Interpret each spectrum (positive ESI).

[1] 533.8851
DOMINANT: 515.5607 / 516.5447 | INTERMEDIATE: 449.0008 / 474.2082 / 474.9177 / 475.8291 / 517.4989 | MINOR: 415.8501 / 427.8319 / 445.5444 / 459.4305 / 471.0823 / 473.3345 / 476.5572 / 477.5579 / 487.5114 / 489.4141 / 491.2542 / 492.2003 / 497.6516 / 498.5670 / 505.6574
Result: Reads as inorganic or metal-containing ion. This scan alone may not settle the call. RT = 4942 s

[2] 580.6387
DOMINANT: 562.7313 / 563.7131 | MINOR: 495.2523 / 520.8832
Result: Tentative composition C39H82NO+. RT = 5115 s

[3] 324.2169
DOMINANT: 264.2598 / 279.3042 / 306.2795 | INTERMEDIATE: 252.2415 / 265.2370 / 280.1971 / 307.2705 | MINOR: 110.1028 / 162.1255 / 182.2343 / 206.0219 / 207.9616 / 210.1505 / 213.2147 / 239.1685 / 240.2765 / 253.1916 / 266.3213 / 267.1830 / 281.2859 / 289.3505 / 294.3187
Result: Tentative composition C18H30NO4+. Some main peaks are unassigned, so the spectrum may be mixed. RT = 5165 s

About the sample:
Species: Homo sapiens
Mass spectrometer: LTQ Orbitrap Velos
Sample: treatment: icMERS-CoV infection; method: lipidomics LC-MS/MS positive mode, HSS T3 column, LTQ Orbitrap Velos; time: 0 h; material: primary human airway epithelial cells
Project: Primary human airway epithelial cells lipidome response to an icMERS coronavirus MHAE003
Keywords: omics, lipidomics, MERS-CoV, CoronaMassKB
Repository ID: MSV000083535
